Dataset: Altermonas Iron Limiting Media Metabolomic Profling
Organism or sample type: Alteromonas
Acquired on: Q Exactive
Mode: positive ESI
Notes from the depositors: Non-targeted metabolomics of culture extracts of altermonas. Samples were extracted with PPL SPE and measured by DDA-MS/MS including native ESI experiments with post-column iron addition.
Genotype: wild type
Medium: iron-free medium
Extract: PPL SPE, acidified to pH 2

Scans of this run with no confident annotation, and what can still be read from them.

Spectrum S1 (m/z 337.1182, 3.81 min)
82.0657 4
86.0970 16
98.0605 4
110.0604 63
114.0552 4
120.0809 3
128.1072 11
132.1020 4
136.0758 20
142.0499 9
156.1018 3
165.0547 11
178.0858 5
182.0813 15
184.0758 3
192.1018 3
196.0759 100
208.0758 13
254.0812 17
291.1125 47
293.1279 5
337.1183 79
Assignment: Mass differences fit CH2O2 to 291.1125, C5H7NO3 to 208.0758. Fragments: 291.1125 C18H15N2O2+, 196.0759 C13H10NO+, 136.0758 C8H10NO+, 110.0604 C6H8NO+. Ion C19H17N2O4+, likely [M+H]+ of C19H16N2O4; structure open. Confidence 0.75.

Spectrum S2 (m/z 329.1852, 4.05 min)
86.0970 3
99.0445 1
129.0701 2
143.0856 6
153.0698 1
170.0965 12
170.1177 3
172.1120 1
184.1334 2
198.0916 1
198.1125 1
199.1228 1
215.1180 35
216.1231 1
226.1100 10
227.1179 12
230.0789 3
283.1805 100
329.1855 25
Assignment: Mass differences fit CH2O2 to 283.1805. Fragments: 283.1805 C18H23N2O+, 227.1179 C14H15N2O+, 215.1180 C13H15N2O+, 170.0965 C12H12N+. Ion C19H25N2O3+, likely [M+H]+ of C19H24N2O3; structure open. Confidence 0.77.

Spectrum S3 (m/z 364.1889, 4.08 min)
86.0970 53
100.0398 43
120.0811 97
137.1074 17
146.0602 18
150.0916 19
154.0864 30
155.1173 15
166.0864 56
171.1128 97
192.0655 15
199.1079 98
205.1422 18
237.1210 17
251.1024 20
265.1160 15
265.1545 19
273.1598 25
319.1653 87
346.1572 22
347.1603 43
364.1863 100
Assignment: Low-mass fragments fit 120.0811 C8H10N+, 100.0398 C4H6NO2+, 86.0970 C5H12N+. Possible markers: 120.0811 (phenylalanine immonium), 86.0970 (leucine or isoleucine immonium). Candidate ion formulas, none certain: C18H26N3O5+ (89% of fragment height).

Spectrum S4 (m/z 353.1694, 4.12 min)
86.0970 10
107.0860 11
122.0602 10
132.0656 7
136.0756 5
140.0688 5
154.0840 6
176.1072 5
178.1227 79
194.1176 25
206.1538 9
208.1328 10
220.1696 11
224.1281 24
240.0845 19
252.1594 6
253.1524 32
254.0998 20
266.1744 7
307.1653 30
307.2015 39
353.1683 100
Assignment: Low-mass fragments fit 122.0602 C7H8NO+, 107.0860 C8H11+, 86.0970 C5H12N+.

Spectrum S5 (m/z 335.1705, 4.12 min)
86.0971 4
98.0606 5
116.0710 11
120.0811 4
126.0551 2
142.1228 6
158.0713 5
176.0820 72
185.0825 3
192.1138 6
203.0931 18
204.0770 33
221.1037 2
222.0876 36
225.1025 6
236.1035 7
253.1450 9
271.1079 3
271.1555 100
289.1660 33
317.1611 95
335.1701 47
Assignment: Mass differences fit H2O to 317.1611, CH2O2 to 289.1660, CH2O2 + H2O to 271.1555. Candidate ion formulas, none certain: C16H23N4O4+ (100% of fragment height). If right, neutral C16H22N4O4, [M+H]+. If C16H23N4O4+: fragment formulas: 317.1611 C16H21N4O3+, 289.1660 C15H21N4O2+, 271.1555 C15H19N4O+, 222.0876 C10H12N3O3+, 204.0770 C10H10N3O2+, 176.0820 C9H10N3O+.

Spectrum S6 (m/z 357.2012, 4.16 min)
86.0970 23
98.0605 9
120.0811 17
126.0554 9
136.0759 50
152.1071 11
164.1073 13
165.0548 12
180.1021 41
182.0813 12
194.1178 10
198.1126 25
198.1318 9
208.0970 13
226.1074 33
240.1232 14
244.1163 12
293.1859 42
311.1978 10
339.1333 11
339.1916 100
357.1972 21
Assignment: Mass differences fit H2O to 339.1916, CH2O2 + H2O to 293.1859. Ion C17H29N2O6+, likely [M+H]+ of C17H28N2O6; structure open. This scan alone may not settle the call. Confidence 0.78.

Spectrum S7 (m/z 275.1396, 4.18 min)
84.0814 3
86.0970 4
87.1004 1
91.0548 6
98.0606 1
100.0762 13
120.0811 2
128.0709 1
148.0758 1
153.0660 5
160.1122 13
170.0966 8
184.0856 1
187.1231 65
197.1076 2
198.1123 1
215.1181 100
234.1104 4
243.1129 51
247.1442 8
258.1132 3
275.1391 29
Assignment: Mass differences fit CH4O to 243.1129, C2H4O2 to 215.1181. Fragment formulas: 247.1442 C14H19N2O2+, 243.1129 C14H15N2O2+, 215.1181 C13H15N2O+, 187.1231 C12H15N2+, 160.1122 C11H14N+, 100.0762 C5H10NO+. [M+H]+ of C15H18N2O3; a weak lead is Gallaecimonamide C, COC12CCCN1C(=O)C(Cc1ccccc1)NC2=O or something close to it. Class: Carboxylic acids and derivatives. Confidence 0.51.
Possible structures for C15H18N2O3 [M+H]+ (probability): 51% Gallaecimonamide C, COC12CCCN1C(=O)C(Cc1ccccc1)NC2=O; 3% COC(=O)C1CCC2NC(Cc3ccccc3)C(=O)N21; 46% none of these

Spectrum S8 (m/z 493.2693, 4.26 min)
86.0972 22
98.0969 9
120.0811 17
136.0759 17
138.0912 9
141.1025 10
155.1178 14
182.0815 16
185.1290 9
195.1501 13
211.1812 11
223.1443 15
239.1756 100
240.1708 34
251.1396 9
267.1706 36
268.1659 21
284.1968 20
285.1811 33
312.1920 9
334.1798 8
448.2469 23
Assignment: Mass differences fit CH3NO to 448.2469. Best ion formula, uncertain: C24H37N4O7+. This scan alone may not settle the call. Confidence 0.72.

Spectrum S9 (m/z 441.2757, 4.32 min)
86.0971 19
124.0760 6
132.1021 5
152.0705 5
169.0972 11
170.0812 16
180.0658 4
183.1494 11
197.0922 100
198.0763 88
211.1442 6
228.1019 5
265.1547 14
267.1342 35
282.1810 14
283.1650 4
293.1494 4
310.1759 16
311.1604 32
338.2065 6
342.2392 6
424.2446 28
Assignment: Low-mass fragments fit 124.0760 C7H10NO+, 86.0971 C5H12N+. Possible markers: 86.0971 (leucine or isoleucine immonium).

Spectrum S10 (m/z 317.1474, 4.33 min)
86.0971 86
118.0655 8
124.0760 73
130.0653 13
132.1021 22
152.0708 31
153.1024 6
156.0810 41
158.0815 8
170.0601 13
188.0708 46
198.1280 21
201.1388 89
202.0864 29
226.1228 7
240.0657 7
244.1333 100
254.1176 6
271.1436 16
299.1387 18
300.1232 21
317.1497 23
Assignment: Low-mass fragments fit 152.0708 C8H10NO2+, 124.0760 C7H10NO+, 86.0971 C5H12N+. Candidate ion formulas, none certain: C15H22N2NaO4+ (83% of fragment height).

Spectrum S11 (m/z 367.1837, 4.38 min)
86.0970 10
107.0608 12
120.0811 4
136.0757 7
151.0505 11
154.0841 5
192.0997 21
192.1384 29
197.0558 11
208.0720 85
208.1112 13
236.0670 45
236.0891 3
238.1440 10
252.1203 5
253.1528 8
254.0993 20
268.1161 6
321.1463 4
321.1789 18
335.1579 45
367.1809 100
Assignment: Mass differences fit CH4O to 335.1579, CH2O2 to 321.1789. Low-mass fragments fit 107.0608 C6H7N2+, 86.0970 C5H12N+.

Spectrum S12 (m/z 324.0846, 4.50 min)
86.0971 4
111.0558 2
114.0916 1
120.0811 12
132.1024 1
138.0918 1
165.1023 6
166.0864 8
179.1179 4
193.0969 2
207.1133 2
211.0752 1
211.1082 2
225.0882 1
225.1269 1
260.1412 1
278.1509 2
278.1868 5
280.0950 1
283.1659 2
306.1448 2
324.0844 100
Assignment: The ion is C16H15NNaO5+. Another ion of the same compound would help confirm this.

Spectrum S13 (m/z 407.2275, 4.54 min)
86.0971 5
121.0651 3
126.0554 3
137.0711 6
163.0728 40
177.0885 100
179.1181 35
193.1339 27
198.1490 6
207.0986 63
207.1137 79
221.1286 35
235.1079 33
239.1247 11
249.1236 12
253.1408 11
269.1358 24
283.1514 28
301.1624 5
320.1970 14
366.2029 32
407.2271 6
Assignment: Best ion formula, uncertain: C15H31N6O7+. This scan alone may not settle the call. Confidence 0.56.

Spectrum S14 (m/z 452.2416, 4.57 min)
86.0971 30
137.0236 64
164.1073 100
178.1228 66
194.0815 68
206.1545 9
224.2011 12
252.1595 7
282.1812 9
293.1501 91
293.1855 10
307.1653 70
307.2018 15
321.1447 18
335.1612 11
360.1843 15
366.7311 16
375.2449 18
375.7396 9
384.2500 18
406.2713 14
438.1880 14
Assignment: Low-mass fragments fit 164.1073 C10H14NO+, 86.0971 C5H12N+. Possible markers: 86.0971 (leucine or isoleucine immonium).

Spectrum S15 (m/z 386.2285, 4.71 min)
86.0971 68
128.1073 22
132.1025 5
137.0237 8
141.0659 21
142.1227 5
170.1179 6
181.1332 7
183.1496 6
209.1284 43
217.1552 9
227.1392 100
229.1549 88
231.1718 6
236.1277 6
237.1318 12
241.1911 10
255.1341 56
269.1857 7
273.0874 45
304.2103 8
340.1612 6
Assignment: Best ion formula, uncertain: C18H32N3O6+. Another ion of the same compound would help confirm this. Confidence 0.65.

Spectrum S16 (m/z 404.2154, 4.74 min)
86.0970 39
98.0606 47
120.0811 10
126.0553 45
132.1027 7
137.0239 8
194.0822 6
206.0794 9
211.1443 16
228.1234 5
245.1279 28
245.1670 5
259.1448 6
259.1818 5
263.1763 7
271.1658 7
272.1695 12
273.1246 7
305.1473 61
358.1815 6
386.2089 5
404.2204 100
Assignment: Low-mass fragments fit 126.0553 C6H8NO2+, 98.0606 C5H8NO+, 86.0970 C5H12N+. Possible markers: 86.0970 (leucine or isoleucine immonium).

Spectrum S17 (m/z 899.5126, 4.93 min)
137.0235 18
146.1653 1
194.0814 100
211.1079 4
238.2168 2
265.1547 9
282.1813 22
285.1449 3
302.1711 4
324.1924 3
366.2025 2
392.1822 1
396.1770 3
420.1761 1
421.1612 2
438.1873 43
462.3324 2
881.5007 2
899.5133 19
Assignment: Best ion formula, uncertain: C46H71N6O12+. Another ion of the same compound would help confirm this. Confidence 0.64.

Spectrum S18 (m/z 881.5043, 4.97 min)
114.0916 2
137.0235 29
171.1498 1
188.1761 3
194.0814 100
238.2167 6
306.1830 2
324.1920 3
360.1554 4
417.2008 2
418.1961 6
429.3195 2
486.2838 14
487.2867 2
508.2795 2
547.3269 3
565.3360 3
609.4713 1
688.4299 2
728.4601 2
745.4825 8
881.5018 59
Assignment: Fragment formulas: 238.2167 C15H28NO+, 194.0814 C10H12NO3+, 137.0235 C7H5O3+. Ion C46H69N6O11+, likely [M+H]+ of C46H68N6O11; structure open. Confidence 0.76.

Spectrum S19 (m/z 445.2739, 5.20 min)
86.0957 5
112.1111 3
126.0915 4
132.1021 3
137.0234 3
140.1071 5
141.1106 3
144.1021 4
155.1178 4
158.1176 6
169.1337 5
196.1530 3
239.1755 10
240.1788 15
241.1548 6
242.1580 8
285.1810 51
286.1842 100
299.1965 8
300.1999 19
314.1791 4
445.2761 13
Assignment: Best ion formula, uncertain: C21H38N3O7+. The selected precursor is its M+1 isotope peak.

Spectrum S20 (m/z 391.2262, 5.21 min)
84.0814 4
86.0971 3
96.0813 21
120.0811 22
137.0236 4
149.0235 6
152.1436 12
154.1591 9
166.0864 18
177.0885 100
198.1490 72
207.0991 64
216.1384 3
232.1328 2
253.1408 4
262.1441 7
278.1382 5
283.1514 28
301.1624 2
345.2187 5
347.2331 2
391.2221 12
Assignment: Low-mass fragments fit 152.1436 C10H18N+, 120.0811 C8H10N+, 96.0813 C6H10N+. Possible markers: 120.0811 (phenylalanine immonium).

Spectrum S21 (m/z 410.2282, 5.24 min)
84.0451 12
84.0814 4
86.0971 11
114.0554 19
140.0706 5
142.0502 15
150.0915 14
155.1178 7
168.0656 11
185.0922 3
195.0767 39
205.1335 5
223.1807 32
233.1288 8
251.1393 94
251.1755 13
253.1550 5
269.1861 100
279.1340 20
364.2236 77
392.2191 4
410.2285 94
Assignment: Mass differences fit CH2O2 to 364.2236. Candidate ion formulas, none certain: C20H32N3O6+ (100% of fragment height). If right, neutral C20H31N3O6, [M+H]+. If C20H32N3O6+: fragment formulas: 364.2236 C19H30N3O4+, 269.1861 C14H25N2O3+, 251.1393 C13H19N2O3+.

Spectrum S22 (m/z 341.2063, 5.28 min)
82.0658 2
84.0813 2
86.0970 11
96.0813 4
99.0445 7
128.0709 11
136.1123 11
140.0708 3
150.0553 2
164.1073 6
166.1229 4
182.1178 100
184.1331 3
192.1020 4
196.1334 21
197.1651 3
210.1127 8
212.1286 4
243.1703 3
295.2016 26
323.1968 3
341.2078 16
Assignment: Mass differences fit CH2O2 to 295.2016. Assigned ions: 295.2016 C16H27N2O3+, 196.1334 C11H18NO2+, 182.1178 C10H16NO2+. Ion C17H29N2O5+, likely [M+H]+ of C17H28N2O5; structure open. Class: Carboxylic acids and derivatives. Confidence 0.85.
